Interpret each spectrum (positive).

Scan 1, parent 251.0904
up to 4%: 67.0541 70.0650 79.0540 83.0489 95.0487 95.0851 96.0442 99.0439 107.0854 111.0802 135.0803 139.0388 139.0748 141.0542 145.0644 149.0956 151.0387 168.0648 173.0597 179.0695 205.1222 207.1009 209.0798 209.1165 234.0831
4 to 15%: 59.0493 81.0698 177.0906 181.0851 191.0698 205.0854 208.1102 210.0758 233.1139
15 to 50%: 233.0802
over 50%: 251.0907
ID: [M+H]+ of C13H14O5, probably Citrinin, CC1=C2C(=COC(C)C2C)C(=O)C(C(=O)O)=C1O. (p = 0.82). tR 342 s.
Candidates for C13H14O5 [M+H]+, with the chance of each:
- Citrinin, CC1=C2C(=COC(C)C2C)C(=O)C(C(=O)O)=C1O: 0.82
- none of these: 0.18
Assigned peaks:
- 59.0493 = C3H7O+
- 67.0541 = C5H7+
- 79.0540 = C6H7+
- 81.0698 = C6H9+
- 83.0489 = C5H7O+
- 95.0487 = C6H7O+
- 95.0851 = C7H11+
- 99.0439 = C5H7O2+
- 107.0854 = C8H11+
- 111.0802 = C7H11O+
- 135.0803 = C9H11O+
- 139.0388 = C7H7O3+
- 139.0748 = C8H11O2+
- 141.0542 = C7H9O3+
- 145.0644 = C10H9O+
- 149.0956 = C10H13O+
- 151.0387 = C8H7O3+
- 173.0597 = C11H9O2+ (C2H6O3 lost)
- 177.0906 = C11H13O2+ (C2H2O3 lost)
- 179.0695 = C10H11O3+ (C3H4O2 lost)
- 181.0851 = C10H13O3+ (C3H2O2 lost)
- 191.0698 = C11H11O3+ (C2H4O2 lost)
- 205.0854 = C12H13O3+ (CH2O2 lost)
- 207.1009 = C12H15O3+ (CO2 lost)
- 209.0798 = C11H13O4+ (C2H2O lost)
- 233.0802 = C13H13O4+ (H2O lost)
- 251.0907 = C13H15O5+ precursor

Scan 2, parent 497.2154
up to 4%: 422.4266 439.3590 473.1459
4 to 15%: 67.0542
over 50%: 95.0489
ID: Tentative composition C28H33O8+. (p = 0.54). tR 342 s.
Assigned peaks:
- 67.0542 = C5H7+
- 95.0489 = C6H7O+

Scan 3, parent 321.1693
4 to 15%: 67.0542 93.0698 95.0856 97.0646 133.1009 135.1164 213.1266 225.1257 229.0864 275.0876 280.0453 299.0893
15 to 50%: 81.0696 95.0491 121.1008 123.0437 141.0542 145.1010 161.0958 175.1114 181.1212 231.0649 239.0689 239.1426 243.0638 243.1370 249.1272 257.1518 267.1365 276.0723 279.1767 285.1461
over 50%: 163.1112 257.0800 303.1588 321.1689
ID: Likely formula C18H24O5 ([M+H]+, ion C18H25O5+). (p = 0.85). tR 343 s.
Assigned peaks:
- 67.0542 = C5H7+
- 81.0696 = C6H9+
- 93.0698 = C7H9+
- 95.0491 = C6H7O+
- 95.0856 = C7H11+
- 97.0646 = C6H9O+
- 121.1008 = C9H13+
- 123.0437 = C7H7O2+
- 133.1009 = C10H13+
- 135.1164 = C10H15+
- 141.0542 = C7H9O3+
- 145.1010 = C11H13+
- 161.0958 = C11H13O+
- 163.1112 = C11H15O+
- 175.1114 = C12H15O+
- 181.1212 = C11H17O2+
- 213.1266 = C15H17O+
- 239.1426 = C17H19O+ (CH6O4 lost)
- 243.1370 = C16H19O2+ (C2H6O3 lost)
- 249.1272 = C18H17O+ (H8O4 lost)
- 267.1365 = C18H19O2+ (3 H2O lost)
- 303.1588 = C18H23O4+ (H2O lost)
- 321.1689 = C18H25O5+ precursor

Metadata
Acquired on: Q Exactive
Run type: blank
Method: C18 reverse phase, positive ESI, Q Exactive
Dataset: Chemical and Genetic Fungal Diversity
Keywords: LCMS, ALTERNARIA
Accession: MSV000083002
